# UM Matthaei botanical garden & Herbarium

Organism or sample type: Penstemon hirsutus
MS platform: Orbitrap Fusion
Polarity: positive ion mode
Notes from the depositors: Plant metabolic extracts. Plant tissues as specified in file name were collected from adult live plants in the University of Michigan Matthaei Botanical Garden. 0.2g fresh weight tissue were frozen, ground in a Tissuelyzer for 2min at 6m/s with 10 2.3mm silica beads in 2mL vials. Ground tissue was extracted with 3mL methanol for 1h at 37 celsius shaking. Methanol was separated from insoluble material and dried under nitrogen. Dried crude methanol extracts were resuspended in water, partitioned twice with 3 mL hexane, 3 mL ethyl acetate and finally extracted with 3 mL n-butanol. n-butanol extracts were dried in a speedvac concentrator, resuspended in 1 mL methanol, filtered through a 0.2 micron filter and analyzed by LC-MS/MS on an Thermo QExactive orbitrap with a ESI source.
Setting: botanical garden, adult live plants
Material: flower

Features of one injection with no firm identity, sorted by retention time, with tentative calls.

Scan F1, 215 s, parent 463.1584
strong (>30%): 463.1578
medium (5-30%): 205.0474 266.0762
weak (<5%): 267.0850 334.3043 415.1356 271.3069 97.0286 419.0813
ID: Tentatively COc1cc(C(O)C(CO)Oc2c(OC)cc(C(O)C(O)CO)cc2OC)ccc1O (C21H28O10, [M+Na]+).
Possible structures for C21H28O10 [M+Na]+ (probability): COc1cc(C(O)C(CO)Oc2c(OC)cc(C(O)C(O)CO)cc2OC)ccc1O (60%) | none of these (40%)

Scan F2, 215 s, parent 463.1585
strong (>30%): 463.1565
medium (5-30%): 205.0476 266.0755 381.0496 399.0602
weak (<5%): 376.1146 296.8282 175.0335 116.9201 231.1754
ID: Tentatively COc1cc(C(O)C(CO)Oc2c(OC)cc(C(O)C(O)CO)cc2OC)ccc1O (C21H28O10, [M+Na]+). A better scan would help confirm this.
Possible structures for C21H28O10 [M+Na]+ (probability): COc1cc(C(O)C(CO)Oc2c(OC)cc(C(O)C(O)CO)cc2OC)ccc1O (55%) | none of these (45%)

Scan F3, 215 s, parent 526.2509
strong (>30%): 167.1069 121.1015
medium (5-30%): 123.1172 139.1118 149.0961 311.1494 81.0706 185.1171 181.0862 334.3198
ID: Tentatively CC(=CCOC1OC(CO)C(O)C(O)C1O)CCC=C(C)C(=O)OC1OC(CO)C(O)C(O)C1O or a related isomer (C22H36O13, [M+NH4]+).
Possible structures for C22H36O13 [M+NH4]+ (probability): CC(=CCOC1OC(CO)C(O)C(O)C1O)CCC=C(C)C(=O)OC1OC(CO)C(O)C(O)C1O (20%) | 6-O-Oleuropeoylsucrose, CC(C)(O)C1CC=C(C(=O)OCC2OC(OC3(CO)OC(CO)C(O)C3O)C(O)C(O)C2O)CC1 (3%) | none of these (77%)

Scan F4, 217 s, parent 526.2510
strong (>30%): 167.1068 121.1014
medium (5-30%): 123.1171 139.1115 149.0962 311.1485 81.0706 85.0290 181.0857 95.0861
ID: Tentatively CC(=CCOC1OC(CO)C(O)C(O)C1O)CCC=C(C)C(=O)OC1OC(CO)C(O)C(O)C1O or a related isomer (C22H36O13, [M+NH4]+).
Possible structures for C22H36O13 [M+NH4]+ (probability): CC(=CCOC1OC(CO)C(O)C(O)C1O)CCC=C(C)C(=O)OC1OC(CO)C(O)C(O)C1O (20%) | 6-O-Oleuropeoylsucrose, CC(C)(O)C1CC=C(C(=O)OCC2OC(OC3(CO)OC(CO)C(O)C3O)C(O)C(O)C2O)CC1 (3%) | none of these (77%)

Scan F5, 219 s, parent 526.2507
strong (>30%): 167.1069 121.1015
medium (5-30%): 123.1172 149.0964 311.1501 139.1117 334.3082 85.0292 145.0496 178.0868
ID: Tentatively CC(=CCOC1OC(CO)C(O)C(O)C1O)CCC=C(C)C(=O)OC1OC(CO)C(O)C(O)C1O or a related isomer (C22H36O13, [M+NH4]+).
Possible structures for C22H36O13 [M+NH4]+ (probability): CC(=CCOC1OC(CO)C(O)C(O)C1O)CCC=C(C)C(=O)OC1OC(CO)C(O)C(O)C1O (20%) | 6-O-Oleuropeoylsucrose, CC(C)(O)C1CC=C(C(=O)OCC2OC(OC3(CO)OC(CO)C(O)C3O)C(O)C(O)C2O)CC1 (3%) | none of these (77%)

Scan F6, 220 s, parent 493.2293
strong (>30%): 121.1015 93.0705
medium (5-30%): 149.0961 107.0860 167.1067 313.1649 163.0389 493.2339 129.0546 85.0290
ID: Neutral losses: C6H12O6 to 313.1649. Likely formula C22H36O12 ([M+H]+, ion C22H37O12+).

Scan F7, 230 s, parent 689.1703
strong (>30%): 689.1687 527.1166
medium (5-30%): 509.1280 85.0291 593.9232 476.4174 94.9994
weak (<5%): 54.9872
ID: Neutral losses: C6H10O5 to 527.1166. Tentative composition C30H34NaO17+.

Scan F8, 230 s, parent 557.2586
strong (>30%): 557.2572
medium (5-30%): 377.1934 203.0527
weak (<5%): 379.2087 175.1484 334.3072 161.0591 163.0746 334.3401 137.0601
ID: Tentatively CC1=C(C=CC(C)OC2OC(CO)C(O)C(O)C2O)C(C)(C)CC(OC2OC(CO)C(O)C(O)C2O)C1 or a related isomer (C25H42O12, [M+Na]+). Likely class: Prenol lipids.
Possible structures for C25H42O12 [M+Na]+ (probability): CC1=C(C=CC(C)OC2OC(CO)C(O)C(O)C2O)C(C)(C)CC(OC2OC(CO)C(O)C(O)C2O)C1 (59%) | none of these (41%)

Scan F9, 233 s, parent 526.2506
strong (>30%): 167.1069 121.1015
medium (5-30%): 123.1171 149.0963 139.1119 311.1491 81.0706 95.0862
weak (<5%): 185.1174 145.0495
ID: Tentatively CC(=CCOC1OC(CO)C(O)C(O)C1O)CCC=C(C)C(=O)OC1OC(CO)C(O)C(O)C1O or a related isomer (C22H36O13, [M+NH4]+).
Possible structures for C22H36O13 [M+NH4]+ (probability): CC(=CCOC1OC(CO)C(O)C(O)C1O)CCC=C(C)C(=O)OC1OC(CO)C(O)C(O)C1O (20%) | 6-O-Oleuropeoylsucrose, CC(C)(O)C1CC=C(C(=O)OCC2OC(OC3(CO)OC(CO)C(O)C3O)C(O)C(O)C2O)CC1 (3%) | none of these (77%)

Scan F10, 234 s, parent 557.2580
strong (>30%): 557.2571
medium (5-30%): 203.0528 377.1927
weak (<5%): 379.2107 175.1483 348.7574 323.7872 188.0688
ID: Tentatively CC1=C(C=CC(C)OC2OC(CO)C(O)C(O)C2O)C(C)(C)CC(OC2OC(CO)C(O)C(O)C2O)C1 or a related isomer (C25H42O12, [M+Na]+). Likely class: Prenol lipids.
Possible structures for C25H42O12 [M+Na]+ (probability): CC1=C(C=CC(C)OC2OC(CO)C(O)C(O)C2O)C(C)(C)CC(OC2OC(CO)C(O)C(O)C2O)C1 (60%) | none of these (40%)

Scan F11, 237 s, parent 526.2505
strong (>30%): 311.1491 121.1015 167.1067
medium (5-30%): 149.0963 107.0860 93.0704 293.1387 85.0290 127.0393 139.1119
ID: Likely formula C22H36O13 ([M+NH4]+, ion C22H40NO13+).

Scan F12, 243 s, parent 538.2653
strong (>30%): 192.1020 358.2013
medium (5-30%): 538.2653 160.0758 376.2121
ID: Neutral losses: C6H10O5 to 376.2121, C6H12O6 to 358.2013. Candidate ion formulas, none certain: C27H40NO10+ (100% of fragment height); C28H44NO5S2+ (100% of fragment height). Top candidate: [M+NH4]+ of C27H36O10. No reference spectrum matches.

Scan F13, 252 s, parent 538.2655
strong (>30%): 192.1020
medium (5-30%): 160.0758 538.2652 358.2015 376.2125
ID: Neutral losses: C6H12O6 to 358.2015. Candidate ion formulas, none certain: C27H40NO10+ (100% of fragment height). Top candidate: [M+NH4]+ of C27H36O10. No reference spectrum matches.

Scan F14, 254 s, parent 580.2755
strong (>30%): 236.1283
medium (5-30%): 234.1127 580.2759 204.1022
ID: Candidate ion formulas, none certain: C29H42NO11+ (100% of fragment height). Top candidate: [M+NH4]+ of C29H38O11. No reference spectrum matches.

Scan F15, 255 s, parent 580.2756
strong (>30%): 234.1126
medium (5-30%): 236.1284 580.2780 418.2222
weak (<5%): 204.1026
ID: Candidate ion formulas, none certain: C29H42NO11+ (100% of fragment height). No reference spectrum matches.

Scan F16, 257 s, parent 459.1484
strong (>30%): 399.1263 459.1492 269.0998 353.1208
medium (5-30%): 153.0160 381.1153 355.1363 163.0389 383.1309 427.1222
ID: Tentative composition C18H28NaO12+.

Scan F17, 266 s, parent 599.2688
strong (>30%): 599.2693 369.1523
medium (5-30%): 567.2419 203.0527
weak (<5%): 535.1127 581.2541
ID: Neutral losses: CH4O to 567.2419. Tentative composition C27H44NaO13+. A better scan would help confirm this.

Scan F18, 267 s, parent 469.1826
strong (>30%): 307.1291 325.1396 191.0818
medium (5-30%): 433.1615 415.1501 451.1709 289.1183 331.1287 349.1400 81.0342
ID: Neutral losses: 2 H2O to 433.1615, 3 H2O to 415.1501, C6H10O5 to 307.1291, C6H12O6 to 289.1183. Tentative composition C21H29N2O10+.

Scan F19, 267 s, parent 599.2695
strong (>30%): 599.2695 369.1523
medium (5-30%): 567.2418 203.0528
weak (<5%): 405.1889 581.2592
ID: Candidate ion formulas, none certain: C27H44NaO13+ (95% of fragment height). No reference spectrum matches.

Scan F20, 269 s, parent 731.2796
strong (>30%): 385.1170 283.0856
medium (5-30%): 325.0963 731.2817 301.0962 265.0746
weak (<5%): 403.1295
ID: Candidate ion formulas, none certain: C30H53O16P2+ (100% of fragment height); C35H49NaO13P+ (100% of fragment height). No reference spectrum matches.

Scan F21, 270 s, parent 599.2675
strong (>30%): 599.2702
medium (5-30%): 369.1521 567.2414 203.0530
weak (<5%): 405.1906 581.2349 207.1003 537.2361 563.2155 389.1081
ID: Neutral losses: CH4O to 567.2414. Ion formula C27H44NaO13+; adduct and structure open. A better scan would help confirm this.

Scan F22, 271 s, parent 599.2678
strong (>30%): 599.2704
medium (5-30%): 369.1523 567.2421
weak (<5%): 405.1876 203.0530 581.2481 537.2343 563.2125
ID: Neutral losses: CH4O to 567.2421. Ion formula C27H44NaO13+; adduct and structure open. A better scan would help confirm this.

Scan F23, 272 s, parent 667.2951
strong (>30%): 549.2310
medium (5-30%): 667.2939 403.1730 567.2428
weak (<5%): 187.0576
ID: Likely formula C31H48O14 ([M+Na]+, ion C31H48NaO14+).

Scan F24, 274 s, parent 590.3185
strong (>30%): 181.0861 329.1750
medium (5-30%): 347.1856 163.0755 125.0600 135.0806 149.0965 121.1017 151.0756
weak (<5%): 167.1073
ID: Fragments with one fitting formula: 149.0965 C10H13O+, 135.0806 C9H11O+, 125.0600 C7H9O2+, 121.1017 C9H13+. No formula scored well. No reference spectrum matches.

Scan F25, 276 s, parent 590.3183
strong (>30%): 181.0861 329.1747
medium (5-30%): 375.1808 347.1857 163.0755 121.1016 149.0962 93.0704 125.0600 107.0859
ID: Fragments with one fitting formula: 125.0600 C7H9O2+, 121.1016 C9H13+, 107.0859 C8H11+, 93.0704 C7H9+. No formula scored well. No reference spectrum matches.

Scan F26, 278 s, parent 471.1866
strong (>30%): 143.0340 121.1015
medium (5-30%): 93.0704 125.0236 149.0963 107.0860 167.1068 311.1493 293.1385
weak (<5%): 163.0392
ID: Likely formula C22H30O11 ([M+H]+, ion C22H31O11+).
Possible structures for C22H30O11 [M+H]+ (probability): C=CC(C)(O)CCC=C(C)C(=O)OCC1OC(Oc2c(CO)occc2=O)C(O)C(O)C1O (in silico) (6%) | CC(C)(O)C1CC=C(C(=O)OCC2OC(Oc3c(CO)occc3=O)C(O)C(O)C2O)CC1 (in silico) (5%) | none of these (89%)

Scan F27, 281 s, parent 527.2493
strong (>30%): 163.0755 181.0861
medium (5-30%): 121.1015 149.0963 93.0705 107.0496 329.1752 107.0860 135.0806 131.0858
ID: Likely formula C26H38O11 ([M+H]+, ion C26H39O11+). Likely class: Prenol lipids.

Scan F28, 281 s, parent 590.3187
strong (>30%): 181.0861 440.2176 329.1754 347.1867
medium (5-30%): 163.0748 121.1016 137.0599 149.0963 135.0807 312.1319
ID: Fragments with one fitting formula: 135.0807 C9H11O+, 121.1016 C9H13+. No formula scored well. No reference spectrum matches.

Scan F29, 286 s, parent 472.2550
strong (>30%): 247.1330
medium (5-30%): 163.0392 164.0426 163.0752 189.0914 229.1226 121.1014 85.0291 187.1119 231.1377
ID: Likely formula C23H34O9 ([M+NH4]+, ion C23H38NO9+). A better scan would help confirm this.

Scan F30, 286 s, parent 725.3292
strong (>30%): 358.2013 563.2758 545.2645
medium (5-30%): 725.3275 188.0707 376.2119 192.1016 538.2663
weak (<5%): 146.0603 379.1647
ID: Neutral losses: C6H10O5 to 563.2758, C6H12O6 to 545.2645. No formula scored well. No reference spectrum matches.

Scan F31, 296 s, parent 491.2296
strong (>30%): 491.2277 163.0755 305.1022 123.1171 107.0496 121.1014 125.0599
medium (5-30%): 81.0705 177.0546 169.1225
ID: Tentative composition C26H35O9+. A better scan would help confirm this.

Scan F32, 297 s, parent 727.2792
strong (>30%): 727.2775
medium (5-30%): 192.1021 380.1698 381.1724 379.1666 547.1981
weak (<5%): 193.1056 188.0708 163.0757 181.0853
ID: Candidate ion formulas, none certain: C39H43N4O8S+ (93% of fragment height). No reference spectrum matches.

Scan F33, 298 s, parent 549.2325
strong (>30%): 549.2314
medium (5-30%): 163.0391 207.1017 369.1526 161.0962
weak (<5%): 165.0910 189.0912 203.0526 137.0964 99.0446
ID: Fragments with one fitting formula: 137.0964 C9H13O+, 99.0446 C5H7O2+. Candidate ion formulas, none certain: C26H38NaO11+ (100% of fragment height). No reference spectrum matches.

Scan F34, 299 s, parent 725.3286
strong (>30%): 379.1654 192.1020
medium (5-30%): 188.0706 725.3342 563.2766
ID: Tentative composition C38H49N2O12+. Another ion of the same compound would help confirm this.
